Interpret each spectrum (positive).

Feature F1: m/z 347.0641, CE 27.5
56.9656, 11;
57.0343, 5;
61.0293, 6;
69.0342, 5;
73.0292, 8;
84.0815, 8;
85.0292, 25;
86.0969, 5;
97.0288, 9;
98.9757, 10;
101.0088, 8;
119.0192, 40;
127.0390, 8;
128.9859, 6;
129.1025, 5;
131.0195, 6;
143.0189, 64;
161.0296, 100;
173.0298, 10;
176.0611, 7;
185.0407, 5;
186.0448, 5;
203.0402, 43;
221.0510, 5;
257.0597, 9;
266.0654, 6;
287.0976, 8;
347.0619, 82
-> Fragments with one fitting formula: 127.0390 C6H7O3+, 97.0288 C5H5O2+. No confident formula. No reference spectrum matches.

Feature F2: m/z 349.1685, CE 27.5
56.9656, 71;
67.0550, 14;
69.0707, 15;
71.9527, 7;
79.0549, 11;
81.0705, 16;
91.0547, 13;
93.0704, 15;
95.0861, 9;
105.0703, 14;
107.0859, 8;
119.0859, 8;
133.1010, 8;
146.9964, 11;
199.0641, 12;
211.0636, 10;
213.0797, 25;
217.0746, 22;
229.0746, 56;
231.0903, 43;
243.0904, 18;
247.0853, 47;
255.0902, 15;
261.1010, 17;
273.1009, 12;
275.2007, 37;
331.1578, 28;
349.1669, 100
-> Precursor loses H2O to 331.1578. Fragments with one fitting formula: 133.1010 C10H13+, 107.0859 C8H11+, 105.0703 C8H9+, 95.0861 C7H11+, 93.0704 C7H9+, 91.0547 C7H7+, 81.0705 C6H9+, 79.0549 C6H7+. Possible markers: 91.0547 (benzyl or tropylium). No confident formula. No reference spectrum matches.

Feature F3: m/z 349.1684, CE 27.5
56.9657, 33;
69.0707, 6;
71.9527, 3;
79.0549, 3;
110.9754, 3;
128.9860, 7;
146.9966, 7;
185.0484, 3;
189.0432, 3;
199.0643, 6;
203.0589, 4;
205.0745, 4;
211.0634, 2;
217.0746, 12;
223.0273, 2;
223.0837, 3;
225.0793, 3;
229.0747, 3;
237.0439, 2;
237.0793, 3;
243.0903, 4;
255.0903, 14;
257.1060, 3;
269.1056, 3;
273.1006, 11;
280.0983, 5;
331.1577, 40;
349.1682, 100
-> Likely calcium adduct ion: CaC18H29O4+. Confidence 0.56.

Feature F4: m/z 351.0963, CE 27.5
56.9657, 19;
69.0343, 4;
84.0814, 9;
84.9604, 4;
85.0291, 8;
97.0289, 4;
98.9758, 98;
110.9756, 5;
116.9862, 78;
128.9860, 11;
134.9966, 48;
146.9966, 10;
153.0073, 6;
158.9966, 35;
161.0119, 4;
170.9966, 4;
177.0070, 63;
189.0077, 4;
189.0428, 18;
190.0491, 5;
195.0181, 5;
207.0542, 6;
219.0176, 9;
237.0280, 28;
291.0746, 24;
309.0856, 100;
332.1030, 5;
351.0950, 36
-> Likely calcium adduct ion: CaC12H23O9+. Confidence 0.72.

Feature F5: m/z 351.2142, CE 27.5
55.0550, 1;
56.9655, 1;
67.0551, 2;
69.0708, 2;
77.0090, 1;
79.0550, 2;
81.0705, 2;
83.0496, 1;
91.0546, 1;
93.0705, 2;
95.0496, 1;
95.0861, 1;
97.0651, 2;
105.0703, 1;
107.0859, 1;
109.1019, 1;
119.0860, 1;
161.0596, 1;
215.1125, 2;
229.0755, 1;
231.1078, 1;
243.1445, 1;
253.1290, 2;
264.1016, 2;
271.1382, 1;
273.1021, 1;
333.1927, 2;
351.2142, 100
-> Best ion formula, uncertain: C18H32NaO5+. The call may need more than this one scan. Confidence 0.62.

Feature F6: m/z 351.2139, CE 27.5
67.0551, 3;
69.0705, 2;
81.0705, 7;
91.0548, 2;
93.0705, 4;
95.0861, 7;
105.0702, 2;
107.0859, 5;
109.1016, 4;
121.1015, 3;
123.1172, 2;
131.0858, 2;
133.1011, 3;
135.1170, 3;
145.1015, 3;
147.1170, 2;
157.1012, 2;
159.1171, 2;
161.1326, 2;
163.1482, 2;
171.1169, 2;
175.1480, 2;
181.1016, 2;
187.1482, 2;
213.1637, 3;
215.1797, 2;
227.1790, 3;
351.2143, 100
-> Fragment formulas: 95.0861 C7H11+, 81.0705 C6H9+. Best ion formula, uncertain: C18H32NaO5+. Confidence 0.72.

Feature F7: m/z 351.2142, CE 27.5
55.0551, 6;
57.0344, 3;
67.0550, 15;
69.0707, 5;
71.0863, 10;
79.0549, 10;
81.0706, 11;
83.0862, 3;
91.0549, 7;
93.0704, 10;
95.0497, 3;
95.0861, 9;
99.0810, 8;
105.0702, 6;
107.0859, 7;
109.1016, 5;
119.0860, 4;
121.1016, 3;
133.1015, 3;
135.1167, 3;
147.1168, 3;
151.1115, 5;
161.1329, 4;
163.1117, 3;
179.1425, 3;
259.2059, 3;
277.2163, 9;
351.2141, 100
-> Best ion formula, uncertain: C18H32NaO5+. The call may need more than this one scan. Confidence 0.64.

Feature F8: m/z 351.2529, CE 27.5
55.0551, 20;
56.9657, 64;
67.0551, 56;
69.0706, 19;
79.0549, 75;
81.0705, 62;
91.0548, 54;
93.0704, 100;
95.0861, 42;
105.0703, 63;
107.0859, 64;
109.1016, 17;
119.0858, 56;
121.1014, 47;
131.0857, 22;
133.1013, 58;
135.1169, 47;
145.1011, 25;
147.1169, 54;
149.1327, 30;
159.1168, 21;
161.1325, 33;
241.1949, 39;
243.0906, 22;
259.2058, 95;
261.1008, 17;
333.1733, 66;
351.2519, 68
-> Peaks explained: 259.2058 C18H27O+, 107.0859 C8H11+, 105.0703 C8H9+, 93.0704 C7H9+, 81.0705 C6H9+, 79.0549 C6H7+. Likely formula C21H34O4 ([M+H]+, ion C21H35O4+). Confidence 0.92.

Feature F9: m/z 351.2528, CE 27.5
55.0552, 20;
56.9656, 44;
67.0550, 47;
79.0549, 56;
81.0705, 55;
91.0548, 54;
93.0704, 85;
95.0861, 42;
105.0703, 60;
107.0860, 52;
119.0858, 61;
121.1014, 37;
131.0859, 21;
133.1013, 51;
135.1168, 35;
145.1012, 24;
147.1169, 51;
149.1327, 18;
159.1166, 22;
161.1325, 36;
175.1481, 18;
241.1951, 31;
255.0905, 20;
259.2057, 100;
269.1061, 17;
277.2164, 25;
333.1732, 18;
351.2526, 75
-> Tentatively the lipid MG 18:4 (C21H34O4, [M+H]+). Confidence 0.69.

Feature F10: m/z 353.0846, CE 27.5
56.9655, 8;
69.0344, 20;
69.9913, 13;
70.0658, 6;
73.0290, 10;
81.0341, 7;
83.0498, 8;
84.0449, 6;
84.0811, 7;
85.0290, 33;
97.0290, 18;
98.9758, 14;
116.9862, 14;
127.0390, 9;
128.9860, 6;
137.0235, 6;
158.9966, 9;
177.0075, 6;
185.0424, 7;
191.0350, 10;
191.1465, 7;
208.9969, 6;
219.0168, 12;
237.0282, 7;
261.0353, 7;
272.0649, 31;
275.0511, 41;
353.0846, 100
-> Fragments with one fitting formula: 127.0390 C6H7O3+, 97.0290 C5H5O2+, 85.0290 C4H5O2+, 84.0811 C5H10N+, 84.0449 C4H6NO+, 83.0498 C5H7O+, 81.0341 C5H5O+, 73.0290 C3H5O2+. Possible markers: 84.0811 (lysine or pipecolate immonium), 84.0449 (glutamate or glutamine fragment). No confident formula. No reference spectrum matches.

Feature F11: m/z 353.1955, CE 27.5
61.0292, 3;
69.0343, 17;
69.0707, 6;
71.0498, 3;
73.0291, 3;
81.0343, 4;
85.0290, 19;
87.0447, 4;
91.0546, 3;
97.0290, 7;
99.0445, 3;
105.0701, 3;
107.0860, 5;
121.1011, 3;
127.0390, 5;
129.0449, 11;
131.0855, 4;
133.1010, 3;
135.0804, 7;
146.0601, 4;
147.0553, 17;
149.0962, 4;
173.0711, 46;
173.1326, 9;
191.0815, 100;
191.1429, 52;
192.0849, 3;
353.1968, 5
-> Precursor loses C6H10O5 to 191.1429. Fragments with one fitting formula: 173.1326 C13H17+, 173.0711 C10H9N2O+, 147.0553 C8H7N2O+, 135.0804 C9H11O+, 129.0449 C8H5N2+, 97.0290 C5H5O2+, 85.0290 C4H5O2+. No confident formula. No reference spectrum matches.

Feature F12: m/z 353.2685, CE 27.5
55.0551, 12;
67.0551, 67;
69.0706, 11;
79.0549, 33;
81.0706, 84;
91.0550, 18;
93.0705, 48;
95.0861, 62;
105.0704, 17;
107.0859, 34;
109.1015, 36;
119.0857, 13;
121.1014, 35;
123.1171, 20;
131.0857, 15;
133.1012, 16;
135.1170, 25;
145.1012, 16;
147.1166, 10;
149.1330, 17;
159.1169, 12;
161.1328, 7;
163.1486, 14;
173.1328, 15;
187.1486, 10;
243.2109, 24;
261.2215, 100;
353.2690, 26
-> Fragment formulas: 261.2215 C18H29O+, 95.0861 C7H11+, 81.0706 C6H9+, 67.0551 C5H7+. Tentatively the lipid MG 18:3 (C21H36O4, [M+H]+). Confidence 0.57.

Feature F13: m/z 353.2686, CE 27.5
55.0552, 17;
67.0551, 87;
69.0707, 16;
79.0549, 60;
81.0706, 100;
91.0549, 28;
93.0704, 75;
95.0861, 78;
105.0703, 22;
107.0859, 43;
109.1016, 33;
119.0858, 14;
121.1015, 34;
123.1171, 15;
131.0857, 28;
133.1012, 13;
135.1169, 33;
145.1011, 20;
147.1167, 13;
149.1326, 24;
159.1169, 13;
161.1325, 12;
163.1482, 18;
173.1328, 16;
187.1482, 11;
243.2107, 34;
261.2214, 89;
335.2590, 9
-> Tentatively the lipid MG 18:3 (C21H36O4, [M+H]+). Confidence 0.57.

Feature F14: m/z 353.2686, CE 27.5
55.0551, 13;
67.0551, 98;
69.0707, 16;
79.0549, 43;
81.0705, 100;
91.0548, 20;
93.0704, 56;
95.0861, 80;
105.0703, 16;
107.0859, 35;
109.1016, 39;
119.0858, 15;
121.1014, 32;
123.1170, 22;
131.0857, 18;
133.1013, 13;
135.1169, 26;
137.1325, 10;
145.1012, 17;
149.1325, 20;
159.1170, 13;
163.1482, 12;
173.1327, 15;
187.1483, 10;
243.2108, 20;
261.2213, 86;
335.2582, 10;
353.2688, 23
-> Fragments: 81.0705 C6H9+, 67.0551 C5H7+. Tentatively the lipid MG 18:3 (C21H36O4, [M+H]+). Confidence 0.57.

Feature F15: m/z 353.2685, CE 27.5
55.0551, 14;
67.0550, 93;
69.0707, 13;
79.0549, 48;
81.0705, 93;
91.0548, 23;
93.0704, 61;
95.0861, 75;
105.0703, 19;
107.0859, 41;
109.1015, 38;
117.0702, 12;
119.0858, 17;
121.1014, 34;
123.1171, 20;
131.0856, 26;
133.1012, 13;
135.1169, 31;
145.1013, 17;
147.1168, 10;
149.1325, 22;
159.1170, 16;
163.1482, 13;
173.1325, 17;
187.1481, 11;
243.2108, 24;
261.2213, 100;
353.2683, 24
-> Fragment formulas: 261.2213 C18H29O+, 95.0861 C7H11+, 93.0704 C7H9+, 81.0705 C6H9+, 79.0549 C6H7+, 67.0550 C5H7+. Tentatively the lipid MG 18:3 (C21H36O4, [M+H]+). Confidence 0.57.

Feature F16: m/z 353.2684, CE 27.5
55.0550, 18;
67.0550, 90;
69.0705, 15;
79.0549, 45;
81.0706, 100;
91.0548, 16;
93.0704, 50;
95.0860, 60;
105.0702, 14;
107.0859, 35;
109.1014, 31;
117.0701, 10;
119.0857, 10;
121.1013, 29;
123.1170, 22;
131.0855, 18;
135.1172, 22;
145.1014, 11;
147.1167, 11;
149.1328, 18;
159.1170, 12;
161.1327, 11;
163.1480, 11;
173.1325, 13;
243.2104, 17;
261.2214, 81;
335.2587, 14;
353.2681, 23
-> Precursor loses H2O to 335.2587. Peaks explained: 261.2214 C18H29O+, 95.0860 C7H11+, 93.0704 C7H9+, 81.0706 C6H9+, 79.0549 C6H7+, 67.0550 C5H7+. Tentatively the lipid MG 18:3 (C21H36O4, [M+H]+). Confidence 0.57.

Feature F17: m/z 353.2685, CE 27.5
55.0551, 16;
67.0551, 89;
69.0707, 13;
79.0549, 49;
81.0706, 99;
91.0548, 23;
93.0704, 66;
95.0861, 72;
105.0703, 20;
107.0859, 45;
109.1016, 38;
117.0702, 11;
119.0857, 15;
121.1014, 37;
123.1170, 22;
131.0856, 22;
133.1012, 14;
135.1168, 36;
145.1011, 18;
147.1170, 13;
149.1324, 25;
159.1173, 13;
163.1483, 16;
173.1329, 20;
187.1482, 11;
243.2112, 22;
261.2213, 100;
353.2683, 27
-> Main product ions: 261.2213 C18H29O+, 95.0861 C7H11+, 81.0706 C6H9+, 67.0551 C5H7+. Tentatively the lipid MG 18:3 (C21H36O4, [M+H]+). Confidence 0.57.

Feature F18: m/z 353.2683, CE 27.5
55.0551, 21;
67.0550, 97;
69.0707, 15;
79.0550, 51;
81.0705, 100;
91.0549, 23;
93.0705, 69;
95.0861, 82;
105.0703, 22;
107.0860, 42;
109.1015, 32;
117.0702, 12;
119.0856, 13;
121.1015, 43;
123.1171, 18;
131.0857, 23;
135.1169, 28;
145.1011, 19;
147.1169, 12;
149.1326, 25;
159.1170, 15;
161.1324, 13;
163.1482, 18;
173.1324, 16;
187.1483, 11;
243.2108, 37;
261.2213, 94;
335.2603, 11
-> Fragment formulas: 261.2213 C18H29O+, 95.0861 C7H11+, 93.0705 C7H9+, 81.0705 C6H9+, 79.0550 C6H7+, 67.0550 C5H7+. Tentatively the lipid MG 18:3 (C21H36O4, [M+H]+). Confidence 0.57.

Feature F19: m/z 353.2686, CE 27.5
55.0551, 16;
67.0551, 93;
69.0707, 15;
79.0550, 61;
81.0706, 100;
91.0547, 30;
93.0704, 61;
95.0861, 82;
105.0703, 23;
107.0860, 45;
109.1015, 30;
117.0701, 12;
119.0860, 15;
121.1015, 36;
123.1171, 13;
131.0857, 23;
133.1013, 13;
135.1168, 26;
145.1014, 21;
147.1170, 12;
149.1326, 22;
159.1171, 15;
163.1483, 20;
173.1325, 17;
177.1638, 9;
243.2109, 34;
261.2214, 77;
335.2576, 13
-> Assigned ions: 95.0861 C7H11+, 81.0706 C6H9+, 67.0551 C5H7+. Tentatively the lipid MG 18:3 (C21H36O4, [M+H]+). Confidence 0.57.

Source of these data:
Study organism: Hydrangea macrophylla
Instrument: Q Exactive
Data set: Reference metabolome of Hydrangea macrophylla, several tissues, redundant spectra removed
